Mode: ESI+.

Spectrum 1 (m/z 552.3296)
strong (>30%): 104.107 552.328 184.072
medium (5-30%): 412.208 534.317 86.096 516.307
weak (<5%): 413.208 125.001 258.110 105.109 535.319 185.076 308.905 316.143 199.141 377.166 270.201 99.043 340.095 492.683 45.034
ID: Tentatively the lipid LPC 18:2;O2 (C26H50NO9P, [M+H]+). Elutes at 2291 s.
Peaks:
- m/z 552.328 C26H51NO9P+ (precursor)
- m/z 534.317 C26H49NO8P+ (H2O lost)
- m/z 516.307 C26H47NO7P+ (2 H2O lost)
- m/z 412.208 C17H35NO8P+
- m/z 184.072 C5H15NO4P+
- m/z 104.107 C5H14NO+
- m/z 86.096 C5H12N+

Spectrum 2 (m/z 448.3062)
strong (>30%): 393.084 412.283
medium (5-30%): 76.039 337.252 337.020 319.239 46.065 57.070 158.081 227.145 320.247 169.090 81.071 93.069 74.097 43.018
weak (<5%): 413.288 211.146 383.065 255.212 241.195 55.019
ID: Mass differences fit 2 H2O to 412.283. By mass alone: 158.081 C7H12NO3+, 93.069 C7H9+, 76.039 C2H6NO2+, 57.070 C4H9+, 46.065 C2H8N+, 43.018 C2H3O+. Formula: undetermined. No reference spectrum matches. Elutes at 2292 s.

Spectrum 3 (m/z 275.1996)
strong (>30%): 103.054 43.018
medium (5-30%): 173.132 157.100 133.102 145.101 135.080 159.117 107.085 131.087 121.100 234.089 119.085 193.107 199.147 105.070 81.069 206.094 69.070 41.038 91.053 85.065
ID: Best ion formula, uncertain: C18H27O2+. This scan alone may not settle the call. Elutes at 2293 s.
Peaks:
- m/z 173.132 C13H17+
- m/z 159.117 C12H15+
- m/z 157.100 C12H13+
- m/z 145.101 C11H13+
- m/z 135.080 C9H11O+
- m/z 121.100 C9H13+
- m/z 119.085 C9H11+
- m/z 107.085 C8H11+
- m/z 105.070 C8H9+
- m/z 103.054 C8H7+
- m/z 85.065 C5H9O+
- m/z 81.069 C6H9+
- m/z 69.070 C5H9+
- m/z 43.018 C2H3O+
- m/z 41.038 C3H5+
Chance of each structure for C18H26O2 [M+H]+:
- Nandrolone, CC12CCC3C4CCC(=O)C=C4CCC3C1CCC2O (0.20)
- not listed (0.80)

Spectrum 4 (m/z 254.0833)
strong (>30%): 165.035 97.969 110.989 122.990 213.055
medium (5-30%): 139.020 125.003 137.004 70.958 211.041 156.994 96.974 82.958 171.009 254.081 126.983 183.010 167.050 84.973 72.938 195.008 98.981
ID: Likely iron adduct ion: FeC11H20NO2+. Elutes at 2296 s.

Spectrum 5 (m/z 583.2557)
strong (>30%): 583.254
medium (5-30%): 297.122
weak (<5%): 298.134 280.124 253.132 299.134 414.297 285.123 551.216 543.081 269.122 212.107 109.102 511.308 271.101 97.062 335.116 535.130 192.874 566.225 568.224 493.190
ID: Likely formula C33H34N4O6 ([M+H]+, ion C33H35N4O6+). Elutes at 2326 s.
Peaks:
- m/z 583.254 C33H35N4O6+ (precursor)
- m/z 566.225 C33H32N3O6+ (NH3 lost)
- m/z 335.116 C23H15N2O+
- m/z 299.134 C12H19N4O5+
- m/z 298.134 C20H16N3+
- m/z 297.122 C17H17N2O3+
- m/z 285.123 C16H17N2O3+
- m/z 253.132 C16H17N2O+
- m/z 212.107 C14H14NO+
- m/z 109.102 C8H13+
Chance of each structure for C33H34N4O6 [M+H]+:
- C=CC1=C(C)C(=O)NC1=Cc1[nH]c(Cc2[nH]c3c(c2CCC(=O)O)C(C)C2=C(C=C)C(=O)NC2=C3)c(CCC(=O)O)c1C (0.14)
- COc1cn2c(c(Cc3c4n(cc(OC)c3=O)-c3c(ccnc3CC(C)C)C4O)c1=O)C(=O)c1ccnc(CC(C)C)c1-2 (in silico) (0.06)
- not listed (0.80)

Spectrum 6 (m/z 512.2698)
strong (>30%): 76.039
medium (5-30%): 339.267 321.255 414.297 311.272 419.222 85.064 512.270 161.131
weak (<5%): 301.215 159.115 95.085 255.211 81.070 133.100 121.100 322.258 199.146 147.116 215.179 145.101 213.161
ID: Likely formula C26H41NO7S ([M+H]+, ion C26H42NO7S+). Likely class: Steroids and steroid derivatives. Elutes at 2328 s.
Peaks:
- m/z 512.270 C26H42NO7S+ (precursor)
- m/z 419.222 C24H35O4S+ (C2H7NO3 lost)
- m/z 339.267 C24H35O+
- m/z 311.272 C23H35+
- m/z 301.215 C20H29O2+
- m/z 255.211 C19H27+
- m/z 95.085 C7H11+
- m/z 85.064 C5H9O+
- m/z 81.070 C6H9+
- m/z 76.039 C2H6NO2+
Chance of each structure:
- CC(CCC(=O)NCC(=O)O)C1CCC2C3CC=C4CC(OS(=O)(=O)O)CCC4(C)C3CCC12C as [M+H]+ (0.27)
- CC(CCC(=O)NCC(=O)O)C1CCC2C3C(O)CC4CC(OS(=O)(=O)O)CCC4(C)C3CCC12C as [M+H-H2O]+ (0.05)
- not listed (0.68)

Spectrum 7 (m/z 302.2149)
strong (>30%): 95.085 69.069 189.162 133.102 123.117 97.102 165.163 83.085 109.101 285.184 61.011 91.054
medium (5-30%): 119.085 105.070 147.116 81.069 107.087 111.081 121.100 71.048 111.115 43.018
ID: By mass alone: 123.117 C9H15+, 111.081 C7H11O+, 109.101 C8H13+, 95.085 C7H11+, 91.054 C7H7+, 83.085 C6H11+, 81.069 C6H9+, 69.069 C5H9+, 43.018 C2H3O+. Often a marker: 91.054 (benzyl or tropylium); isomers are possible. Formula: undetermined. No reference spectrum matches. Elutes at 2330 s.

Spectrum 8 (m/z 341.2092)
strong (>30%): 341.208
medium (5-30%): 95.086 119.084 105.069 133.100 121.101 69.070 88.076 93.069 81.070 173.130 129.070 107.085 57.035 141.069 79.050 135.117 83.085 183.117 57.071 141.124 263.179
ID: Best ion formula, uncertain: C20H30NaO3+. Elutes at 2332 s.
Peaks:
- m/z 341.208 C20H30NaO3+ (precursor)
- m/z 263.179 C20H23+ (H7NaO3 lost)
- m/z 183.117 C14H15+
- m/z 141.069 C11H9+
- m/z 135.117 C10H15+
- m/z 133.100 C10H13+
- m/z 129.070 C10H9+
- m/z 121.101 C9H13+
- m/z 107.085 C8H11+
- m/z 105.069 C8H9+
- m/z 95.086 C7H11+
- m/z 93.069 C7H9+
- m/z 83.085 C6H11+
- m/z 81.070 C6H9+
- m/z 69.070 C5H9+

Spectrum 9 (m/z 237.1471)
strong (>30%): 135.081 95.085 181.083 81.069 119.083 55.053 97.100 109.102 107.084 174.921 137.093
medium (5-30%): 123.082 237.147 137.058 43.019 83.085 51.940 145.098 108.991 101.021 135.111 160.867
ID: Best ion formula, uncertain: C14H21O3+. The call may need more than this one scan. Elutes at 2335 s.

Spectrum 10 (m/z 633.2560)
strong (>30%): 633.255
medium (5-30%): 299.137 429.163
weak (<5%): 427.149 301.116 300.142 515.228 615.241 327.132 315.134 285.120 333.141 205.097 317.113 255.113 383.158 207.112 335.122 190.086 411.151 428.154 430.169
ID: Best ion formula, uncertain: C33H37N4O9+. Elutes at 2366 s.
Peaks:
- m/z 633.255 C33H37N4O9+ (precursor)
- m/z 615.241 C33H35N4O8+ (H2O lost)
- m/z 429.163 C22H25N2O7+
- m/z 427.149 C22H23N2O7+
- m/z 327.132 C18H19N2O4+
- m/z 315.134 C17H19N2O4+
- m/z 301.116 C16H17N2O4+
- m/z 299.137 C17H19N2O3+

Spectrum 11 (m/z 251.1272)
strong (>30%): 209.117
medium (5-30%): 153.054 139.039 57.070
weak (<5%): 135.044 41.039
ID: Likely formula C14H18O4 ([M+H]+, ion C14H19O4+). Elutes at 2373 s.
Peaks:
- m/z 209.117 C12H17O3+ (C2H2O lost)
- m/z 153.054 C8H9O3+ (C6H10O lost)
- m/z 139.039 C7H7O3+
- m/z 135.044 C8H7O2+
- m/z 57.070 C4H9+

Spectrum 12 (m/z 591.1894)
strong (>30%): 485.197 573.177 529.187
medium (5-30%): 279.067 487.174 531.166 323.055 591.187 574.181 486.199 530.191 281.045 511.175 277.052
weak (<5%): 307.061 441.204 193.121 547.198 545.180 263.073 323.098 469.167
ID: Mass differences fit H2O to 573.177, C2H4O2 to 531.166. Formula: undetermined. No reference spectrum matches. Elutes at 2376 s.

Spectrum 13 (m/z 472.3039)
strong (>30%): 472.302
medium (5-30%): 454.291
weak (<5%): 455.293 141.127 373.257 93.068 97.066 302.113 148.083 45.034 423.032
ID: Best ion formula, uncertain: C26H43NNaO5+. Elutes at 2389 s.
Peaks:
- m/z 472.302 C26H43NNaO5+ (precursor)
- m/z 454.291 C26H41NNaO4+ (H2O lost)
- m/z 141.127 C9H17O+
- m/z 45.034 C2H5O+

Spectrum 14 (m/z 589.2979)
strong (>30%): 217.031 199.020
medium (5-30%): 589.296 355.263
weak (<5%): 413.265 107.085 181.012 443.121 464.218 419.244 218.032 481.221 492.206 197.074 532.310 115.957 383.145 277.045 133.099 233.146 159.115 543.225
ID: Likely formula C30H46O10 ([M+Na]+, ion C30H46NaO10+). Likely class: Steroids and steroid derivatives. Elutes at 2390 s.
Peaks:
- m/z 589.296 C30H46NaO10+ (precursor)
- m/z 413.265 C24H38NaO4+
- m/z 355.263 C24H35O2+
- m/z 217.031 C6H10NaO7+
- m/z 199.020 C6H8NaO6+

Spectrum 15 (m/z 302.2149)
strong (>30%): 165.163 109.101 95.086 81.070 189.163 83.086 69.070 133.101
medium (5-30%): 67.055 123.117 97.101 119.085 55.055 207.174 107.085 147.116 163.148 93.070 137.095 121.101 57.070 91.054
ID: Best ion formula, uncertain: C16H32NO2S+. Elutes at 2392 s.
Peaks:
- m/z 207.174 C14H23O+ (C2H9NOS lost)
- m/z 189.163 C14H21+
- m/z 165.163 C12H21+
- m/z 163.148 C12H19+
- m/z 147.116 C11H15+
- m/z 137.095 C9H13O+
- m/z 133.101 C10H13+
- m/z 123.117 C9H15+
- m/z 121.101 C9H13+
- m/z 119.085 C9H11+
- m/z 109.101 C8H13+
- m/z 107.085 C8H11+
- m/z 97.101 C7H13+
- m/z 95.086 C7H11+
- m/z 93.070 C7H9+
- m/z 91.054 C7H7+
- m/z 83.086 C6H11+
- m/z 81.070 C6H9+
- m/z 69.070 C5H9+
- m/z 67.055 C5H7+
- m/z 57.070 C4H9+
- m/z 55.055 C4H7+

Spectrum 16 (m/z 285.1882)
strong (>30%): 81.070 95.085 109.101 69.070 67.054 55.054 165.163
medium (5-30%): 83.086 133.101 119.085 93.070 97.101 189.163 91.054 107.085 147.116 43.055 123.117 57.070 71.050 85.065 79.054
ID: Best ion formula, uncertain: C16H29O2S+. This ion alone may not settle the call. Elutes at 2393 s.
Peaks:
- m/z 189.163 C14H21+ (C2H8O2S lost)
- m/z 165.163 C12H21+
- m/z 147.116 C11H15+
- m/z 133.101 C10H13+
- m/z 123.117 C9H15+
- m/z 119.085 C9H11+
- m/z 109.101 C8H13+
- m/z 107.085 C8H11+
- m/z 97.101 C7H13+
- m/z 95.085 C7H11+
- m/z 93.070 C7H9+
- m/z 91.054 C7H7+
- m/z 85.065 C5H9O+
- m/z 83.086 C6H11+
- m/z 81.070 C6H9+
- m/z 79.054 C6H7+
- m/z 71.050 C4H7O+
- m/z 69.070 C5H9+
- m/z 67.054 C5H7+
- m/z 57.070 C4H9+
- m/z 55.054 C4H7+
- m/z 43.055 C3H7+

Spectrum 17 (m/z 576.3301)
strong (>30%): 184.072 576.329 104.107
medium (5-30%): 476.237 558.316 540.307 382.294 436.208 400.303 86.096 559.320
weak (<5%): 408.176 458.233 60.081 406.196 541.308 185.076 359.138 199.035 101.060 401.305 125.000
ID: Tentatively the lipid LPC 20:4;O2 (C28H50NO9P, [M+H]+). Elutes at 2409 s.
Peaks:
- m/z 576.329 C28H51NO9P+ (precursor)
- m/z 558.316 C28H49NO8P+ (H2O lost)
- m/z 540.307 C28H47NO7P+ (2 H2O lost)
- m/z 476.237 C22H39NO8P+
- m/z 436.208 C19H35NO8P+
- m/z 408.176 C17H31NO8P+
- m/z 400.303 C22H42NO5+
- m/z 382.294 C22H40NO4+
- m/z 184.072 C5H15NO4P+
- m/z 104.107 C5H14NO+
- m/z 86.096 C5H12N+

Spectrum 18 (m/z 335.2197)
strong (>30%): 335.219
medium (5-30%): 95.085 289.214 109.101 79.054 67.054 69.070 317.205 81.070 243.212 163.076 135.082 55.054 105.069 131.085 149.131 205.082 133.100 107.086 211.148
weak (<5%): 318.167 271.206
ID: Best ion formula, uncertain: C18H32NaO4+. Elutes at 2411 s.
Peaks:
- m/z 335.219 C18H32NaO4+ (precursor)
- m/z 289.214 C17H30NaO2+ (CH2O2 lost)
- m/z 211.148 C16H19+
- m/z 205.082 C10H14NaO3+
- m/z 131.085 C10H11+
- m/z 109.101 C8H13+
- m/z 107.086 C8H11+
- m/z 105.069 C8H9+
- m/z 95.085 C7H11+
- m/z 81.070 C6H9+
- m/z 79.054 C6H7+
- m/z 69.070 C5H9+
- m/z 67.054 C5H7+
- m/z 55.054 C4H7+

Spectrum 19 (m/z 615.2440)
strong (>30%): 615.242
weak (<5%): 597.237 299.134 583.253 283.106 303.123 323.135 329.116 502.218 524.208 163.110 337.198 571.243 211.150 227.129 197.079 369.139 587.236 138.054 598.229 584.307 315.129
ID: Tentative formulas, best first: C30H36FN4O9+ (92% of fragment height). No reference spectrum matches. Elutes at 2417 s.

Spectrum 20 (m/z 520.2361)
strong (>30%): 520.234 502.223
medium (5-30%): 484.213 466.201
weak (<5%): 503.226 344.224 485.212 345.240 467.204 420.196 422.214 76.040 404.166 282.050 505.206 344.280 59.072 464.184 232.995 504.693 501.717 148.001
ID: Mass differences fit 2 H2O to 484.213. Tentative formulas, best first: C27H38NO7S+ (72% of fragment height). If right, neutral C27H37NO7S, [M+H]+. If C27H38NO7S+: main product ions: 502.223 C27H36NO6S+, 484.213 C27H34NO5S+, 345.240 C22H33O3+. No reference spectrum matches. Elutes at 2425 s.

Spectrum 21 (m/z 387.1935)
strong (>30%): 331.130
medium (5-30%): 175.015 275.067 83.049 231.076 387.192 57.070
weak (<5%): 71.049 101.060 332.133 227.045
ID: Best ion formula, uncertain: C21H27N2O5+. Elutes at 2430 s.

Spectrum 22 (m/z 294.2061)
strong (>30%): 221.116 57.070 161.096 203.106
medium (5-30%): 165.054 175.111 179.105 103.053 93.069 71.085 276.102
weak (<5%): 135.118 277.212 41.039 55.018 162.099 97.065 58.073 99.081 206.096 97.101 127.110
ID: Composition C17H28NO3+; not identified further. Elutes at 2448 s.
Peaks:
- m/z 175.111 C12H15O+
- m/z 165.054 C9H9O3+
- m/z 161.096 C11H13O+
- m/z 103.053 C8H7+
- m/z 93.069 C7H9+
- m/z 71.085 C5H11+
- m/z 57.070 C4H9+

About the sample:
Organism or sample type: Homo sapiens
MS platform: 6545 Q-TOF LC/MS
Study: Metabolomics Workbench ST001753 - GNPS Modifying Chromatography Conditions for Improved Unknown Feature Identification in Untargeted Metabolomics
Keywords: GNPS
MassIVE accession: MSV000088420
